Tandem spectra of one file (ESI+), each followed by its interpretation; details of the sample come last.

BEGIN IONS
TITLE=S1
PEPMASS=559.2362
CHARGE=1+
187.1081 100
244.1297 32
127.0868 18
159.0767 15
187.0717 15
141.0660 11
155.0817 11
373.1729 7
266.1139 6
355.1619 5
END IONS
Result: By mass alone: 159.0767 C6H11N2O3+, 155.0817 C7H11N2O2+, 141.0660 C6H9N2O2+, 127.0868 C6H11N2O+. No formula scored well. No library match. It comes off at 1.5 min.

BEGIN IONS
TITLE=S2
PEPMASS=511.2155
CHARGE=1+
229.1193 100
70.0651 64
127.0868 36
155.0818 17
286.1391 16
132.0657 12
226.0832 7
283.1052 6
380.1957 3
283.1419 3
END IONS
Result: Ion formula probably C21H31N6O9+. Confidence 0.68. It comes off at 1.5 min.
Peaks:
  286.1391 = C12H20N3O5+
  226.0832 = C9H12N3O4+
  155.0818 = C7H11N2O2+
  132.0657 = C5H10NO3+
  127.0868 = C6H11N2O+
  70.0651 = C4H8N+

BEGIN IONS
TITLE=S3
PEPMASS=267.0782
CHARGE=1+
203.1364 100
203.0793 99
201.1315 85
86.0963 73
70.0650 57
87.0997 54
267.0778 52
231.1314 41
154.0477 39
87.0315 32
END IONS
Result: Ion C10H16N2NaO3S+, likely [M+Na]+ of C10H16N2O3S; structure open. Another ion of the same compound would help confirm this. Confidence 0.72. It comes off at 1.5 min.
Peaks:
  267.0778 = precursor
  203.0793 = C9H12N2NaO2+
  154.0477 = C5H9NNaO3+
  86.0963 = C5H12N+
  70.0650 = C4H8N+

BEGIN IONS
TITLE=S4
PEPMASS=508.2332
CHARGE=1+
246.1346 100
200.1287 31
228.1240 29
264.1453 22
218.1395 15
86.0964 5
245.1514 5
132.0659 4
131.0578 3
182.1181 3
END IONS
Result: Candidate ion formulas, none certain: C29H34NO7+ (95% of fragment height). Under C29H34NO7+: fragments: 264.1453 C11H22NO6+, 246.1346 C11H20NO5+, 228.1240 C11H18NO4+, 218.1395 C10H20NO4+, 200.1287 C10H18NO3+, 86.0964 C5H12N+. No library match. It comes off at 1.5 min.

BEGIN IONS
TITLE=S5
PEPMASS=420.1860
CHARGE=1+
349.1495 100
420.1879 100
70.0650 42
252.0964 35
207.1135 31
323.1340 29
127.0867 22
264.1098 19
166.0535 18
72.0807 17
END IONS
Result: Likely CC(NC(=O)C1CCCN1C(=O)CN)C(=O)NCC(=O)N1CCCC1C(=O)O or a close isomer (C17H27N5O6, [M+Na]+). Another ion of the same compound would help confirm this. Confidence 0.70. It comes off at 1.5 min.
Peaks:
  420.1879 = precursor
  264.1098 = C11H14N5O3+
  252.0964 = C9H15N3NaO4+
  207.1135 = C11H15N2O2+
  166.0535 = C11H6N2+•
  127.0867 = C6H11N2O+
  72.0807 = C4H10N+
  70.0650 = C4H8N+

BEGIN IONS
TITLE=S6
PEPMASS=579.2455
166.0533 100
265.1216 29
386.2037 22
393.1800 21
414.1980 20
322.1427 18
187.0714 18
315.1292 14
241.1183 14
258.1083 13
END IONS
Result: Ion C22H39N6O10S+, likely [M+H]+ of C22H38N6O10S; structure open. Confidence 0.80. It comes off at 1.5 min.
Peaks:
  414.1980 = C17H28N5O7+
  393.1800 = C15H29N4O6S+
  322.1427 = C12H24N3O5S+
  258.1083 = C10H16N3O5+
  241.1183 = C11H17N2O4+
  187.0714 = C7H11N2O4+
  166.0533 = C5H12NO3S+

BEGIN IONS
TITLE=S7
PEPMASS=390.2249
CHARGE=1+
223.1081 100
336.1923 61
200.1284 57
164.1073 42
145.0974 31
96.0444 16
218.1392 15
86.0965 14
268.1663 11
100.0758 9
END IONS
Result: Losses from the precursor: 3 H2O to 336.1923. By mass alone: 164.1073 C10H14NO+, 145.0974 C6H13N2O2+, 100.0758 C5H10NO+, 96.0444 C5H6NO+, 86.0965 C5H12N+. No formula scored well. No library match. It comes off at 1.5 min.

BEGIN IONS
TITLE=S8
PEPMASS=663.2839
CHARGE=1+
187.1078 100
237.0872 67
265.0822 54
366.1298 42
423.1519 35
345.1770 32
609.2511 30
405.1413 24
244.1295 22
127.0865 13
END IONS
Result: Losses from the precursor: 3 H2O to 609.2511. Candidate ion formulas, none certain: C26H43N6O14+ (100% of fragment height). If right, neutral C26H42N6O14, [M+H]+. Under C26H43N6O14+: fragments: 609.2511 C26H37N6O11+, 423.1519 C18H23N4O8+, 366.1298 C16H20N3O7+, 265.0822 C12H13N2O5+, 244.1295 C10H18N3O4+, 237.0872 C11H13N2O4+, 187.1078 C8H15N2O3+, 127.0865 C6H11N2O+. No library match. It comes off at 1.5 min.

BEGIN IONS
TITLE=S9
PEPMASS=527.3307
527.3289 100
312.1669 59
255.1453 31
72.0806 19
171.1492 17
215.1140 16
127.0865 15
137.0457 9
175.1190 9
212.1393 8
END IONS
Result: Ion formula probably C23H43N8O6+. Confidence 0.54. It comes off at 1.5 min.
Peaks:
  527.3289 = precursor
  312.1669 = C13H22N5O4+
  255.1453 = C11H19N4O3+
  215.1140 = C8H15N4O3+
  212.1393 = C10H18N3O2+
  175.1190 = C6H15N4O2+
  171.1492 = C9H19N2O+
  137.0457 = C5H5N4O+
  127.0865 = C6H11N2O+
  72.0806 = C4H10N+

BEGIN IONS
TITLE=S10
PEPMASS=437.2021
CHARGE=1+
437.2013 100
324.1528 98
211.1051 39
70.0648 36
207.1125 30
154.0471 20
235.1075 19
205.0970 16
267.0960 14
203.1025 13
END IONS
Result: By mass alone: 70.0648 C4H8N+. Often a marker: 70.0648 (proline immonium); isomers are possible. No formula scored well. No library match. It comes off at 1.5 min.

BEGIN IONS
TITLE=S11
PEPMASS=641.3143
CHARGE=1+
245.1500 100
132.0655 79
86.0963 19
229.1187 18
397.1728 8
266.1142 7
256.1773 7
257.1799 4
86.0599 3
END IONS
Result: By mass alone: 132.0655 C5H10NO3+, 86.0963 C5H12N+. Often a marker: 86.0963 (leucine or isoleucine immonium); isomers are possible. No formula scored well. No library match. It comes off at 1.5 min.

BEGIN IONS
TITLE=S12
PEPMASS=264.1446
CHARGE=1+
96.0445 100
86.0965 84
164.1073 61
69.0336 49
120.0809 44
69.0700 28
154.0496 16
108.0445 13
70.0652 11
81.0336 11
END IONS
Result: Ion formula probably C11H22NO6+. Confidence 0.57. It comes off at 1.6 min.
Peaks:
  164.1073 = C10H14NO+
  120.0809 = C8H10N+
  108.0445 = C6H6NO+
  96.0445 = C5H6NO+
  86.0965 = C5H12N+
  81.0336 = C5H5O+
  70.0652 = C4H8N+
  69.0700 = C5H9+
  69.0336 = C4H5O+

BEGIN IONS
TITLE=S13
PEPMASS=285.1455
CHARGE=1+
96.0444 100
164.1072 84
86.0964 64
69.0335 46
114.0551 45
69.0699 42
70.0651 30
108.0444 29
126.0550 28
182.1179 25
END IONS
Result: Candidate ion formulas, none certain: C13H21N2O5+ (100% of fragment height). If right, neutral C13H20N2O5, [M+H]+. Under C13H21N2O5+: peaks explained: 182.1179 C10H16NO2+, 164.1072 C10H14NO+, 126.0550 C6H8NO2+, 114.0551 C5H8NO2+, 108.0444 C6H6NO+, 96.0444 C5H6NO+, 86.0964 C5H12N+, 70.0651 C4H8N+, 69.0699 C5H9+, 69.0335 C4H5O+. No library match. It comes off at 1.6 min.

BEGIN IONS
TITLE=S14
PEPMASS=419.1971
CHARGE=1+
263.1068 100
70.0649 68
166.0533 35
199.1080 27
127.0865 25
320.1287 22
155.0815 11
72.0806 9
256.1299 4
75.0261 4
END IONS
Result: By mass alone: 155.0815 C7H11N2O2+, 127.0865 C6H11N2O+, 72.0806 C4H10N+, 70.0649 C4H8N+. Often a marker: 70.0649 (proline immonium); isomers are possible. No formula scored well. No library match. It comes off at 1.6 min.

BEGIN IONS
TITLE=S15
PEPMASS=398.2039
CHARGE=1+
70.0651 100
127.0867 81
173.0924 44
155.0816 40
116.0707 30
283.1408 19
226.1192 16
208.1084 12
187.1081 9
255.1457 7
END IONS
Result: Likely CC(NC(=O)C1CCCN1C(=O)CN)C(=O)NCC(=O)N1CCCC1C(=O)O or a close isomer (C17H27N5O6, [M+H]+). Confidence 0.78. It comes off at 1.6 min.
Peaks:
  283.1408 = C12H19N4O4+
  255.1457 = C11H19N4O3+
  226.1192 = C10H16N3O3+
  208.1084 = C10H14N3O2+
  187.1081 = C8H15N2O3+
  173.0924 = C7H13N2O3+
  155.0816 = C7H11N2O2+
  127.0867 = C6H11N2O+
  116.0707 = C5H10NO2+
  70.0651 = C4H8N+
Chance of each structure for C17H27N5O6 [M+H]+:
  CC(NC(=O)C1CCCN1C(=O)CN)C(=O)NCC(=O)N1CCCC1C(=O)O 0.78
  none of these 0.22

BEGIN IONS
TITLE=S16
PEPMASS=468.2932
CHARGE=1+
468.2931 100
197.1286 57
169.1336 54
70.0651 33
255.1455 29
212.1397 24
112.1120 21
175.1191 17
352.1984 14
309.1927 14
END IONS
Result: Ion C21H38N7O5+, likely [M+H]+ of C21H37N7O5; structure open. Confidence 0.79. It comes off at 1.6 min.
Peaks:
  468.2931 = precursor
  352.1984 = C16H26N5O4+
  309.1927 = C15H25N4O3+
  255.1455 = C11H19N4O3+
  212.1397 = C10H18N3O2+
  197.1286 = C10H17N2O2+
  175.1191 = C6H15N4O2+
  169.1336 = C9H17N2O+
  112.1120 = C7H14N+
  70.0651 = C4H8N+

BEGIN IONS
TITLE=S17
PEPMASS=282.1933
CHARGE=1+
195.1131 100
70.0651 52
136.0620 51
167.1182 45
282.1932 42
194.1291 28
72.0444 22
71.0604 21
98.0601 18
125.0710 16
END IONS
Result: Candidate ion formulas, none certain: C13H24N5O2+ (97% of fragment height). If right, neutral C13H23N5O2, [M+H]+. Under C13H24N5O2+: fragments: 195.1131 C10H15N2O2+, 194.1291 C10H16N3O+, 167.1182 C9H15N2O+, 136.0620 C5H6N5+, 125.0710 C6H9N2O+, 98.0601 C5H8NO+, 72.0444 C3H6NO+, 71.0604 C3H7N2+, 70.0651 C4H8N+. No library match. It comes off at 1.6 min.

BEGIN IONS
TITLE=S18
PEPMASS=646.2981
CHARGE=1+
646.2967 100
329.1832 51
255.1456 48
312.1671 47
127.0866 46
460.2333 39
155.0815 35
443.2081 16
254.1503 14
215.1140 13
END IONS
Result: By mass alone: 155.0815 C7H11N2O2+, 127.0866 C6H11N2O+. No formula scored well. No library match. It comes off at 1.6 min.

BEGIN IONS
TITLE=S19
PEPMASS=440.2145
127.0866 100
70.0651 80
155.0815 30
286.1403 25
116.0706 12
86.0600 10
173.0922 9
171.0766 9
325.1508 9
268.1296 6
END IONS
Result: [M+H]+ of C19H29N5O7; a weak lead is NCC(=O)N1CCCC1C(=O)N1CC(O)CC1C(=O)NCC(=O)N1CCCC1C(=O)O or something close to it. Confidence 0.69. It comes off at 1.6 min.
Peaks:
  325.1508 = C14H21N4O5+
  286.1403 = C12H20N3O5+
  268.1296 = C12H18N3O4+
  173.0922 = C7H13N2O3+
  171.0766 = C7H11N2O3+
  155.0815 = C7H11N2O2+
  127.0866 = C6H11N2O+
  116.0706 = C5H10NO2+
  86.0600 = C4H8NO+
  70.0651 = C4H8N+
Chance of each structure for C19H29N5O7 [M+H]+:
  NCC(=O)N1CCCC1C(=O)N1CC(O)CC1C(=O)NCC(=O)N1CCCC1C(=O)O 0.69
  none of these 0.31

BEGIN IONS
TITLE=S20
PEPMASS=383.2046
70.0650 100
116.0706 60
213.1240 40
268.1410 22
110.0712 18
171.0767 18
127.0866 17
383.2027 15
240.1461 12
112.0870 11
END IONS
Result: Ion C16H27N6O5+, likely [M+H]+ of C16H26N6O5; structure open. Confidence 0.77. It comes off at 1.6 min.
Peaks:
  383.2027 = precursor
  268.1410 = C11H18N5O3+
  240.1461 = C10H18N5O2+
  213.1240 = C10H17N2O3+
  171.0767 = C7H11N2O3+
  127.0866 = C6H11N2O+
  116.0706 = C5H10NO2+
  112.0870 = C5H10N3+
  110.0712 = C5H8N3+
  70.0650 = C4H8N+
Chance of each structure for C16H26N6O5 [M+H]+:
  N=C(N)NCCCC(NC(=O)C1CCC(=O)N1)C(=O)N1CCCC1C(=O)O (in silico) 0.15
  none of these 0.85

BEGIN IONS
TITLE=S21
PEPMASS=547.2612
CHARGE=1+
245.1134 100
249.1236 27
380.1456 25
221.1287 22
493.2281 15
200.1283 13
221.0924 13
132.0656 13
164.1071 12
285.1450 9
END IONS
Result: Losses from the precursor: 3 H2O to 493.2281. By mass alone: 164.1071 C10H14NO+, 132.0656 C5H10NO3+. Candidate ion formulas, none certain: C23H39N4O11+ (100% of fragment height). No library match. It comes off at 1.6 min.

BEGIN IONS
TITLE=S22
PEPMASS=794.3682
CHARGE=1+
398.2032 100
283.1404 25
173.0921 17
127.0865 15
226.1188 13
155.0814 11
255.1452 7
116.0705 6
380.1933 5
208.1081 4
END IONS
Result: By mass alone: 173.0921 C7H13N2O3+, 155.0814 C7H11N2O2+, 127.0865 C6H11N2O+, 116.0705 C5H10NO2+. No formula scored well. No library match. It comes off at 1.6 min.

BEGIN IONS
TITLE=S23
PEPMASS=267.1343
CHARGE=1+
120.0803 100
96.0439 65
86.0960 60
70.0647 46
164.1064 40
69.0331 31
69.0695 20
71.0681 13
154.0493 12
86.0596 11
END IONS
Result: Ion formula probably C13H19N2O4+. The call may need more than this one scan. Confidence 0.69. It comes off at 1.6 min.
Peaks:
  164.1064 = C10H14NO+
  154.0493 = C7H8NO3+
  120.0803 = C8H10N+
  96.0439 = C5H6NO+
  86.0960 = C5H12N+
  86.0596 = C4H8NO+
  70.0647 = C4H8N+
  69.0695 = C5H9+
  69.0331 = C4H5O+
Chance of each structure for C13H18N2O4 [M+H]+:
  CC(=O)NC(CCCCn1cccc1C=O)C(=O)O (in silico) 0.12
  none of these 0.88

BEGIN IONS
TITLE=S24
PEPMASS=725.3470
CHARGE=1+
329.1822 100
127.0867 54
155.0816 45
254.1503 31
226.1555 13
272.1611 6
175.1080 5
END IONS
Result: Ion formula probably C31H49N8O12+. Another ion of the same compound would help confirm this. Confidence 0.64. It comes off at 1.6 min.
Peaks:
  329.1822 = C14H25N4O5+
  254.1503 = C12H20N3O3+
  226.1555 = C11H20N3O2+
  175.1080 = C7H15N2O3+
  155.0816 = C7H11N2O2+
  127.0867 = C6H11N2O+

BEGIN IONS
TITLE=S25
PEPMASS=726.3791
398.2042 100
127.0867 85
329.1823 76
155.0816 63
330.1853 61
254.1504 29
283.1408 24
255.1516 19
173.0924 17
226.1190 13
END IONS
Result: By mass alone: 173.0924 C7H13N2O3+, 155.0816 C7H11N2O2+, 127.0867 C6H11N2O+. No formula scored well. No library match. It comes off at 1.6 min.

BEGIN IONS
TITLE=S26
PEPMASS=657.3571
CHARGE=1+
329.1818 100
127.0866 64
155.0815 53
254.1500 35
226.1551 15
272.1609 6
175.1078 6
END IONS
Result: Ion C28H49N8O10+, likely [2M+H]+ of C14H24N4O5; structure open. Another ion of the same compound would help confirm this. Confidence 0.87. It comes off at 1.6 min.
Peaks:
  272.1609 = C12H22N3O4+
  254.1500 = C12H20N3O3+
  226.1551 = C11H20N3O2+
  175.1078 = C7H15N2O3+
  155.0815 = C7H11N2O2+
  127.0866 = C6H11N2O+

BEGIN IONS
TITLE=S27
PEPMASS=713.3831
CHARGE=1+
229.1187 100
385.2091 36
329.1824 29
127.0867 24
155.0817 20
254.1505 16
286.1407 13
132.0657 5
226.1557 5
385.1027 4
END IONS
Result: By mass alone: 155.0817 C7H11N2O2+, 127.0867 C6H11N2O+. No formula scored well. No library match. It comes off at 1.6 min.

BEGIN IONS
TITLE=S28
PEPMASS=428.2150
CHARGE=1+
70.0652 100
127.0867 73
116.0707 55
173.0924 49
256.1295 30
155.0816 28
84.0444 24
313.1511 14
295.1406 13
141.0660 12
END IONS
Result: Ion C18H30N5O7+, likely [M+H]+ of C18H29N5O7; structure open. Confidence 0.87. It comes off at 1.7 min.
Peaks:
  313.1511 = C13H21N4O5+
  295.1406 = C13H19N4O4+
  256.1295 = C11H18N3O4+
  173.0924 = C7H13N2O3+
  155.0816 = C7H11N2O2+
  141.0660 = C6H9N2O2+
  127.0867 = C6H11N2O+
  116.0707 = C5H10NO2+
  84.0444 = C4H6NO+
  70.0652 = C4H8N+
Chance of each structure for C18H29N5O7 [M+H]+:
  CC(O)C(NC(=O)C1CCCN1C(=O)CN)C(=O)NCC(=O)N1CCCC1C(=O)O (in silico) 0.18
  none of these 0.82

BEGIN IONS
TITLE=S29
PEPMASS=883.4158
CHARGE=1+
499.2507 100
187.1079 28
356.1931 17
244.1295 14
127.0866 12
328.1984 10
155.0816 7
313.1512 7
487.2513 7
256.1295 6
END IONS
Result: By mass alone: 155.0816 C7H11N2O2+, 127.0866 C6H11N2O+. No formula scored well. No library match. It comes off at 1.7 min.

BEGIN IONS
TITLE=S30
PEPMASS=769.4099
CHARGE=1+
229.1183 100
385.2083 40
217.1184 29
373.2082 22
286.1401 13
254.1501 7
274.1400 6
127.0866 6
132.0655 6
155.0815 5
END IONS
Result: Ion C34H57N8O12+, likely [2M+H]+ of C17H28N4O6; structure open. Another ion of the same compound would help confirm this. Confidence 0.83. It comes off at 1.7 min.
Peaks:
  286.1401 = C12H20N3O5+
  274.1400 = C11H20N3O5+
  254.1501 = C12H20N3O3+
  229.1183 = C10H17N2O4+
  217.1184 = C9H17N2O4+
  155.0815 = C7H11N2O2+
  132.0655 = C5H10NO3+
  127.0866 = C6H11N2O+

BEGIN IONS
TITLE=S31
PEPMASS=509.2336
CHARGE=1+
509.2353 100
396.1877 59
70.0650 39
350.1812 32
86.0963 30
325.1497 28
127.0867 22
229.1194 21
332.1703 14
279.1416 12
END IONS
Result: Ion C20H34N6NaO8+, likely [M+Na]+ of C20H34N6O8; structure open. Another ion of the same compound would help confirm this. Confidence 0.80. It comes off at 1.7 min.
Peaks:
  509.2353 = precursor
  396.1877 = C17H26N5O6+
  279.1416 = C8H19N6O5+
  127.0867 = C6H11N2O+
  86.0963 = C5H12N+
  70.0650 = C4H8N+

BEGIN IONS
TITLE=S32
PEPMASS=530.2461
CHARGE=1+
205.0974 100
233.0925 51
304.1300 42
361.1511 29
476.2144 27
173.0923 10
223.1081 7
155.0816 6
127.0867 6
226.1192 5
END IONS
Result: Losses from the precursor: 3 H2O to 476.2144. By mass alone: 173.0923 C7H13N2O3+, 155.0816 C7H11N2O2+, 127.0867 C6H11N2O+. Candidate ion formulas, none certain: C22H36N5O10+ (100% of fragment height). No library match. It comes off at 1.7 min.

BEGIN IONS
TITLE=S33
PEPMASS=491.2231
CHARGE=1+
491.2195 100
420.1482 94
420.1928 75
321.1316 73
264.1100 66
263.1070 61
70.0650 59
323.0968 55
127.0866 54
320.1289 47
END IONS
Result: By mass alone: 127.0866 C6H11N2O+, 70.0650 C4H8N+. Often a marker: 70.0650 (proline immonium); isomers are possible. No formula scored well. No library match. It comes off at 1.7 min.

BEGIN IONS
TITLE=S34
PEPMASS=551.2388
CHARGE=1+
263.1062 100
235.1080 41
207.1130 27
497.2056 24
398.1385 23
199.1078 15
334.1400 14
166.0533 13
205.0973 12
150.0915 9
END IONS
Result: Losses from the precursor: 3 H2O to 497.2056. By mass alone: 150.0915 C9H12NO+. No formula scored well. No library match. It comes off at 1.7 min.

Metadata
Organism: Burkholderia
MS platform: Orbitrap ID-X
Run details: medium: 2S4G; method: Orbitrap ID-X LC-MS/MS; extract: butanol
Dataset: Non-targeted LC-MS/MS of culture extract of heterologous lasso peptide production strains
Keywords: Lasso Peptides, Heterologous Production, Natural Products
